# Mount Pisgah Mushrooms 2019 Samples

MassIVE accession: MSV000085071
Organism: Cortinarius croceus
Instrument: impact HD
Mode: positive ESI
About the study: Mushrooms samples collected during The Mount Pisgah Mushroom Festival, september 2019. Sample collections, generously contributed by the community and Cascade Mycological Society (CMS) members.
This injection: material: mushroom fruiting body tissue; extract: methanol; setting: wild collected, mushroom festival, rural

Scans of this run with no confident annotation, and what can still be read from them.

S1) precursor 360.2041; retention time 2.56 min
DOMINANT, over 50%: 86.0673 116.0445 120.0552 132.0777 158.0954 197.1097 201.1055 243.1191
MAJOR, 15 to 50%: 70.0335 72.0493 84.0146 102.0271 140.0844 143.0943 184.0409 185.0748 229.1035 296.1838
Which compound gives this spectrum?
Fragments with one fitting formula: 120.0552 C6H6N3+. No formula scored well. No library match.

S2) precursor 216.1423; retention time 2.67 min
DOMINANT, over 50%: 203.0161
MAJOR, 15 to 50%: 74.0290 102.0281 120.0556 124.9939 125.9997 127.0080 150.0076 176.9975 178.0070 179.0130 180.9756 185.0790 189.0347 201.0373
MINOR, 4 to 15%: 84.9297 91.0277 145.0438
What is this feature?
No formula scored well. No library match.

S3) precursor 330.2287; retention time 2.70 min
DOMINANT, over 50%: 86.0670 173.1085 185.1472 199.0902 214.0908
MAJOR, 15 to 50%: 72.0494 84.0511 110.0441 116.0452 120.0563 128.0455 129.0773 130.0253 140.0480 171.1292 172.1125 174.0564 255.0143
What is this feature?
Best ion formula, uncertain: C17H32NO5+. Some main peaks are unassigned, so the spectrum may be mixed.

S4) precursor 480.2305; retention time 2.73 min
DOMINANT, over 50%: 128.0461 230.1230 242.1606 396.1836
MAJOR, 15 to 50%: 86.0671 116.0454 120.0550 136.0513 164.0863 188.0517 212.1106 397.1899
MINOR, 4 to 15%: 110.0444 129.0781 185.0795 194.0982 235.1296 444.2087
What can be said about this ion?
Losses from the precursor: 2 H2O to 444.2087. Fragments with one fitting formula: 120.0550 C6H6N3+. No formula scored well. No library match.

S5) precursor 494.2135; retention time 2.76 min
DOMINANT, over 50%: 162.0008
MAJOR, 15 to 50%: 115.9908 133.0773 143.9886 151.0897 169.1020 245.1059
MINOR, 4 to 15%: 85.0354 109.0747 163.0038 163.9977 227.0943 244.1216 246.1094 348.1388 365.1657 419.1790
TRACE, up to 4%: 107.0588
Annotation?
Losses from the precursor: C2H5NO2 to 419.1790. Fragments with one fitting formula: 169.1020 C13H13+. No formula scored well. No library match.

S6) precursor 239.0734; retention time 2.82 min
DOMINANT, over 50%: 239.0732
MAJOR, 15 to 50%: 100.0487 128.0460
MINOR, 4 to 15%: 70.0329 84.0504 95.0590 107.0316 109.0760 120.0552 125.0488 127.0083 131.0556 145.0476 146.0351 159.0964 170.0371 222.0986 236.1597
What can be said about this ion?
Losses from the precursor: C5H8O4 to 107.0316. No formula scored well. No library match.

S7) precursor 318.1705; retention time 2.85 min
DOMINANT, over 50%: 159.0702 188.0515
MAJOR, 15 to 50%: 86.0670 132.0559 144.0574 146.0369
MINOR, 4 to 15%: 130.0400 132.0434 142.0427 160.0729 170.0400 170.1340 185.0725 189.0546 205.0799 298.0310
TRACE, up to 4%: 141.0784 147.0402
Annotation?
Best ion formula, uncertain: C18H24NO4+. A better scan would help confirm this. Some main peaks are unassigned, so the spectrum may be mixed.

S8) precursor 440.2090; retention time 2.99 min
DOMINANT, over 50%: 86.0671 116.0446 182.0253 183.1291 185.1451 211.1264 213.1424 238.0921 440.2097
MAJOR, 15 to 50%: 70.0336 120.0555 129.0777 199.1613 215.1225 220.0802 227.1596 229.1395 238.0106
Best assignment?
Fragments with one fitting formula: 120.0555 C6H6N3+. No formula scored well. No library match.

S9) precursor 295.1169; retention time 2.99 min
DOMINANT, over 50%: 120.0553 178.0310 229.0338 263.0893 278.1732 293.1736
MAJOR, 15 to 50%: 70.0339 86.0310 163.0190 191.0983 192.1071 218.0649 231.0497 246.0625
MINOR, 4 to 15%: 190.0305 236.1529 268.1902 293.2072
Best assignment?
Losses from the precursor: CH4O to 263.0893. Fragments with one fitting formula: 120.0553 C6H6N3+. No formula scored well. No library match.

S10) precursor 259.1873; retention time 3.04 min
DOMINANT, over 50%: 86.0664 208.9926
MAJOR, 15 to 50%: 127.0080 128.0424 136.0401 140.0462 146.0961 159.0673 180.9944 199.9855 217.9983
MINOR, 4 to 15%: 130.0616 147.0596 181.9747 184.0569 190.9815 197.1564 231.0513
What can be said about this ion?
No formula scored well. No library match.

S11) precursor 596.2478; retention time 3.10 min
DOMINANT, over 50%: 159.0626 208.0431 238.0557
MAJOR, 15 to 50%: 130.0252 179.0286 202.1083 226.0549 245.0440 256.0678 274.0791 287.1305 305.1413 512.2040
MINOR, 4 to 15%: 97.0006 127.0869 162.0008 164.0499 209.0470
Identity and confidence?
Fragments with one fitting formula: 127.0869 C6H11N2O+. No formula scored well. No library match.

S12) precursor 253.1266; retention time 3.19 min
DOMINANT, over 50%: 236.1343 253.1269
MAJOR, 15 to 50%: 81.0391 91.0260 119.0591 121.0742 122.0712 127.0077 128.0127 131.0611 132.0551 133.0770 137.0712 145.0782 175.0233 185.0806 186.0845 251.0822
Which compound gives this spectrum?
No formula scored well. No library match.

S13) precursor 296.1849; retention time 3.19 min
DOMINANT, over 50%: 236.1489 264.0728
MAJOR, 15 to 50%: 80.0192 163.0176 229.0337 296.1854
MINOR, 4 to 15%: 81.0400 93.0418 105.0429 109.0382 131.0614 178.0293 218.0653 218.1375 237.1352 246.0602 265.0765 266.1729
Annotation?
Losses from the precursor: C6H6 to 218.1375. No formula scored well. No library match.

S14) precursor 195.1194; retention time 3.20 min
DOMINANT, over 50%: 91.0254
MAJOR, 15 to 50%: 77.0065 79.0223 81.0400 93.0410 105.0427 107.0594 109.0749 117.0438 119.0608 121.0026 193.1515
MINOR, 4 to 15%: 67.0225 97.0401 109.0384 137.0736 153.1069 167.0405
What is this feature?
No formula scored well. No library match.

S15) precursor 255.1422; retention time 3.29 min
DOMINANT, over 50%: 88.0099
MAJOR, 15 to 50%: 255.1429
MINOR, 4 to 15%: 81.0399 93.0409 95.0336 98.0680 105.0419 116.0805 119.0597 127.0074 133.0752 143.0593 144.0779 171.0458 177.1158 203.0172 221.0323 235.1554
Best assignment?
No formula scored well. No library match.
